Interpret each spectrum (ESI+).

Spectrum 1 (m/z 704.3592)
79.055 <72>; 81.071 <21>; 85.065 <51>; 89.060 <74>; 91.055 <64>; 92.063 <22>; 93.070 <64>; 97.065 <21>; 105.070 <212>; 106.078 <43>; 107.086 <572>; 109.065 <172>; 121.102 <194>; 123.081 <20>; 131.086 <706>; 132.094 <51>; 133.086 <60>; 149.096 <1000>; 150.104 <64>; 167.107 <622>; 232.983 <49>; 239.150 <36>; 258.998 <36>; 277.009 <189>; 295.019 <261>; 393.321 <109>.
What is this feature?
Low-mass fragments fit 149.096 C10H13O+, 133.086 C6H13O3+, 131.086 C10H11+, 121.102 C9H13+, 109.065 C7H9O+, 107.086 C8H11+, 105.070 C8H9+, 93.070 C7H9+, 91.055 C7H7+, 89.060 C4H9O2+, 85.065 C5H9O+, 79.055 C6H7+. RT = 11.7 min

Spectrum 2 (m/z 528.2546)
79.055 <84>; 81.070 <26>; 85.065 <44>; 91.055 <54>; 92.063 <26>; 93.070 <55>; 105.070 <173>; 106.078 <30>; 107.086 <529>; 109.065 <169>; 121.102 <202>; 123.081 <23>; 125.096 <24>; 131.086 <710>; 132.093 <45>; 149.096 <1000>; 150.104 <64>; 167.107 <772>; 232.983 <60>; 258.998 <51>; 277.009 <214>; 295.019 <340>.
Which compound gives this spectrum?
Low-mass fragments fit 131.086 C10H11+, 121.102 C9H13+, 109.065 C7H9O+, 107.086 C8H11+, 105.070 C8H9+, 93.070 C7H9+, 91.055 C7H7+, 79.055 C6H7+. Ranked ion formulas (unconfirmed): C24H38N3O10+ (87% of fragment height). RT = 12.0 min

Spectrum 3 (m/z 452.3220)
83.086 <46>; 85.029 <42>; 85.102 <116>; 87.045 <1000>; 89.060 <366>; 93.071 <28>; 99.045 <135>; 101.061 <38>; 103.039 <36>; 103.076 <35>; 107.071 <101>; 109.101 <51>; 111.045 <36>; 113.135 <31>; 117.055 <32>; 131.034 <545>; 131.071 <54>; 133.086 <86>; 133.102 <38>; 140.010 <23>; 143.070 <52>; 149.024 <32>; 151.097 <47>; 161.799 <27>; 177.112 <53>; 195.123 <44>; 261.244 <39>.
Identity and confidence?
Tentative composition C22H46NO8+. RT = 10.9 min.
Peaks: m/z 83.086 C6H11+; m/z 85.029 C4H5O2+; m/z 85.102 C6H13+; m/z 87.045 C4H7O2+; m/z 89.060 C4H9O2+; m/z 99.045 C5H7O2+; m/z 107.071 C4H11O3+; m/z 109.101 C8H13+; m/z 131.034 C5H7O4+; m/z 131.071 C6H11O3+; m/z 133.086 C6H13O3+; m/z 143.070 C7H11O3+; m/z 151.097 C6H15O4+; m/z 195.123 C8H19O5+

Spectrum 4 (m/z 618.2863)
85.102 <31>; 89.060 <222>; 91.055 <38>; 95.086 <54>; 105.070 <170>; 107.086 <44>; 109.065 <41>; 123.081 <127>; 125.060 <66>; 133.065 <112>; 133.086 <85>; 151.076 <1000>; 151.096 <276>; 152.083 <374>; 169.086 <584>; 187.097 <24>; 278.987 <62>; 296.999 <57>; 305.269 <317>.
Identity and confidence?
Low-mass fragments fit 133.086 C6H13O3+, 125.060 C7H9O2+, 123.081 C8H11O+, 105.070 C8H9+, 95.086 C7H11+, 89.060 C4H9O2+. RT = 11.4 min

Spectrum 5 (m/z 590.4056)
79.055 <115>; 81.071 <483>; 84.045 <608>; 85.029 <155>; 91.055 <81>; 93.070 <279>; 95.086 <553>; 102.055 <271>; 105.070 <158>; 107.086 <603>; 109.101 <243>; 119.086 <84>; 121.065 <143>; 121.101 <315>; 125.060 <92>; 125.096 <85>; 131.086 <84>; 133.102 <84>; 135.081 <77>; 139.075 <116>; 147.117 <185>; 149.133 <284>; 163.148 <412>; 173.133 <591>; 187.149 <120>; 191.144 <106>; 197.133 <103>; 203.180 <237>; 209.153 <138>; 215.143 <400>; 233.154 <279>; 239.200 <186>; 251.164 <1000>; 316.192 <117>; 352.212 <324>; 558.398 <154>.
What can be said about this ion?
The ion is C34H56NO7+. RT = 10.4 min.
Peaks: m/z 79.055 C6H7+; m/z 81.071 C6H9+; m/z 84.045 C4H6NO+; m/z 85.029 C4H5O2+; m/z 91.055 C7H7+; m/z 93.070 C7H9+; m/z 95.086 C7H11+; m/z 102.055 C4H8NO2+; m/z 105.070 C8H9+; m/z 107.086 C8H11+; m/z 109.101 C8H13+; m/z 119.086 C9H11+; m/z 121.065 C8H9O+; m/z 121.101 C9H13+; m/z 125.060 C7H9O2+; m/z 125.096 C8H13O+; m/z 131.086 C10H11+; m/z 133.102 C10H13+; m/z 135.081 C9H11O+; m/z 139.075 C8H11O2+; m/z 147.117 C11H15+; m/z 149.133 C11H17+; m/z 163.148 C12H19+; m/z 173.133 C13H17+; m/z 187.149 C14H19+; m/z 191.144 C13H19O+; m/z 197.133 C15H17+; m/z 203.180 C15H23+; m/z 209.153 C13H21O2+; m/z 215.143 C15H19O+; m/z 233.154 C15H21O2+; m/z 316.192 C19H26NO3+

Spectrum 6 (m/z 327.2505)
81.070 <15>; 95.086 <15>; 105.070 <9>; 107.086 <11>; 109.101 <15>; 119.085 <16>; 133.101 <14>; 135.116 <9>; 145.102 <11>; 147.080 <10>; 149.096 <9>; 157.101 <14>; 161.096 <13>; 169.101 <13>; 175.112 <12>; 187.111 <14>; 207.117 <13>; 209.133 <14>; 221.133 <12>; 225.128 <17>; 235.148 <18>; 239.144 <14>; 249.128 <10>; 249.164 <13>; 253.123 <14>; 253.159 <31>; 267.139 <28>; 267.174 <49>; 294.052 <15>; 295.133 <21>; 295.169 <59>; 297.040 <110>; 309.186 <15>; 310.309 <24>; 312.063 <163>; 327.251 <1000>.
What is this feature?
The ion is C17H36NaO4+. Another ion of the same compound would help confirm this. RT = 10.5 min

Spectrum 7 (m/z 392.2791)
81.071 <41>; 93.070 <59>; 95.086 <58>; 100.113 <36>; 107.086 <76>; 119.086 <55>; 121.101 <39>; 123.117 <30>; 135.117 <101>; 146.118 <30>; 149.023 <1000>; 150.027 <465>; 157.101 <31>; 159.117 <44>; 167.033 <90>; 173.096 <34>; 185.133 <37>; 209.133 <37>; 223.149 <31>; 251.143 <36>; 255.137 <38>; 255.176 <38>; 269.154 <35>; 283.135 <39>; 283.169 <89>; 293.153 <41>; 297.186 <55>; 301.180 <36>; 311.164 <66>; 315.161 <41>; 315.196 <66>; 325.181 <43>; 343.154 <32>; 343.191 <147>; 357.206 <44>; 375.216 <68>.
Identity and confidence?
Likely formula C23H34O4 ([M+NH4]+, ion C23H38NO4+). RT = 10.4 min.
Peaks: m/z 81.071 C6H9+; m/z 93.070 C7H9+; m/z 95.086 C7H11+; m/z 107.086 C8H11+; m/z 119.086 C9H11+; m/z 135.117 C10H15+; m/z 149.023 C8H5O3+; m/z 159.117 C12H15+; m/z 297.186 C20H25O2+ loss of C3H13NO2; m/z 315.196 C20H27O3+ loss of C3H11NO

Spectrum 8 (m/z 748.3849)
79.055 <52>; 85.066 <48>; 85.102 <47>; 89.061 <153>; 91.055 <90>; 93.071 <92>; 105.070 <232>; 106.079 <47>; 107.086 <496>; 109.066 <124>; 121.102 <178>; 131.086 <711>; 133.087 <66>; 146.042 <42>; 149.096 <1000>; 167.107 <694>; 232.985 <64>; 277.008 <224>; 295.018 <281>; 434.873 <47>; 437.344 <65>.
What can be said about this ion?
Low-mass fragments fit 133.087 C6H13O3+, 131.086 C10H11+, 121.102 C9H13+, 109.066 C7H9O+, 107.086 C8H11+, 105.070 C8H9+, 93.071 C7H9+, 91.055 C7H7+, 89.061 C4H9O2+, 79.055 C6H7+. RT = 11.6 min

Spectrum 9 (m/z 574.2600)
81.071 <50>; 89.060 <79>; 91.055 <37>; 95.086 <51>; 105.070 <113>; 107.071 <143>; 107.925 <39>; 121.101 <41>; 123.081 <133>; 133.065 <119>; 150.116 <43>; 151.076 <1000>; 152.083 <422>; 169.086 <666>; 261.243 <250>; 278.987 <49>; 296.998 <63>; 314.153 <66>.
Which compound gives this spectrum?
Low-mass fragments fit 123.081 C8H11O+, 107.071 C4H11O3+, 105.070 C8H9+, 95.086 C7H11+, 89.060 C4H9O2+. Ranked ion formulas (unconfirmed): C25H40N3O12+ (94% of fragment height). RT = 11.4 min

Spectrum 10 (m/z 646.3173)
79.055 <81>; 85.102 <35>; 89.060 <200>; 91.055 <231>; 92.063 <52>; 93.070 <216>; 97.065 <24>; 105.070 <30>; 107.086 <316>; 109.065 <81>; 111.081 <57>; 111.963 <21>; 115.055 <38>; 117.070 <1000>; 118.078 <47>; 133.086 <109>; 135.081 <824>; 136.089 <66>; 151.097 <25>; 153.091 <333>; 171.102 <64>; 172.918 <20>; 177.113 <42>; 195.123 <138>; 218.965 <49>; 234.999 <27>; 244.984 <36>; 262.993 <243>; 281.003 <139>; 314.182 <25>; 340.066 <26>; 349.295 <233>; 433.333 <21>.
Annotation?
Low-mass fragments fit 171.102 C9H15O3+, 135.081 C9H11O+, 133.086 C6H13O3+, 117.070 C9H9+, 111.081 C7H11O+, 109.065 C7H9O+, 107.086 C8H11+, 93.070 C7H9+, 91.055 C7H7+, 89.060 C4H9O2+, 79.055 C6H7+. RT = 11.7 min

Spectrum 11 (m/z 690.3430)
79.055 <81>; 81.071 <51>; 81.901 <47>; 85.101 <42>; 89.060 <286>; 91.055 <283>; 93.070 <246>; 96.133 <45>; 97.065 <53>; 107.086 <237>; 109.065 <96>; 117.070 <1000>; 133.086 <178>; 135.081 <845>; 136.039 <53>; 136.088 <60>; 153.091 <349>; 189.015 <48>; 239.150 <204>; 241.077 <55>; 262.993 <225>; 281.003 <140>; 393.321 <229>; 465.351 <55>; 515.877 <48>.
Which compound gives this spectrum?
Low-mass fragments fit 135.081 C9H11O+, 133.086 C6H13O3+, 117.070 C9H9+, 109.065 C7H9O+, 107.086 C8H11+, 97.065 C6H9O+, 93.070 C7H9+, 91.055 C7H7+, 89.060 C4H9O2+, 81.071 C6H9+, 79.055 C6H7+. RT = 11.6 min

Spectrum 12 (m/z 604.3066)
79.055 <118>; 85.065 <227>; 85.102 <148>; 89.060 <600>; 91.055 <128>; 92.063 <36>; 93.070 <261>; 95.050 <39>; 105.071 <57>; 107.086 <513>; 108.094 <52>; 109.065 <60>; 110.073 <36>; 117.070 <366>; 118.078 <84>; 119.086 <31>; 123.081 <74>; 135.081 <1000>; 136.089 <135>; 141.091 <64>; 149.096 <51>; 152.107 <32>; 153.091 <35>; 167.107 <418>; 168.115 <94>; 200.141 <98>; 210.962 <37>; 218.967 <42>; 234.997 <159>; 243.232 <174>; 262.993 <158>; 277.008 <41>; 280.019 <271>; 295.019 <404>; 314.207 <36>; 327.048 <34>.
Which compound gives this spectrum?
Low-mass fragments fit 149.096 C10H13O+, 141.091 C8H13O2+, 135.081 C9H11O+, 123.081 C8H11O+, 117.070 C9H9+, 109.065 C7H9O+, 107.086 C8H11+, 105.071 C8H9+, 93.070 C7H9+, 91.055 C7H7+, 89.060 C4H9O2+, 85.102 C6H13+, 85.065 C5H9O+, 79.055 C6H7+. Ranked ion formulas (unconfirmed): C27H46N3O12+ (100% of fragment height). RT = 12.4 min

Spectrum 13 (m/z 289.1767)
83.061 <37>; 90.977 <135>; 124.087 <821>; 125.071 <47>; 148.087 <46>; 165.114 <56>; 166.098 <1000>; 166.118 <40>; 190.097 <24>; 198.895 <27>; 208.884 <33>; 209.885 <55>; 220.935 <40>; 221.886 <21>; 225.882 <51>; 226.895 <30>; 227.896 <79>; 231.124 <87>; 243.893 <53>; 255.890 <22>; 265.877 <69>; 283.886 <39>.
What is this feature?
Low-mass fragments fit 166.098 C8H12N3O+, 165.114 C8H13N4+, 124.087 C6H10N3+. Ranked ion formulas (unconfirmed): C14H21N6O+ (54% of fragment height). RT = 13.1 min

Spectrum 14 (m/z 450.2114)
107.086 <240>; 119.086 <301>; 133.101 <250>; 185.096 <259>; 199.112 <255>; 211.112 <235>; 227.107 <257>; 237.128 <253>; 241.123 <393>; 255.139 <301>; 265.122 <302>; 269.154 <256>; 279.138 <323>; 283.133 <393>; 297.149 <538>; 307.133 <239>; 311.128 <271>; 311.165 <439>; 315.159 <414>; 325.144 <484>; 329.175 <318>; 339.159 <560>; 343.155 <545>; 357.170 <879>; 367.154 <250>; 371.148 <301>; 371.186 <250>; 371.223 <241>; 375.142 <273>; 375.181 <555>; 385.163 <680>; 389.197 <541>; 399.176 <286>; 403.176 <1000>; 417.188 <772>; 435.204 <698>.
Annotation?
Probably not a sample metabolite as such: calcium adduct ion, CaC17H36N3O8+. RT = 8.6 min

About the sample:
Source given for the study: environmental samples
Instrument: Q Exactive
Study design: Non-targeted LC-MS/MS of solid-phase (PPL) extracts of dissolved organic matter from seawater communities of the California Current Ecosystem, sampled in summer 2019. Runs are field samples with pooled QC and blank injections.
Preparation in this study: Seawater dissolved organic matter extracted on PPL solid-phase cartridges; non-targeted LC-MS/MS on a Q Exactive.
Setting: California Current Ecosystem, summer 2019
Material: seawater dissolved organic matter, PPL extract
Extract: PPL solid-phase extraction
Dataset: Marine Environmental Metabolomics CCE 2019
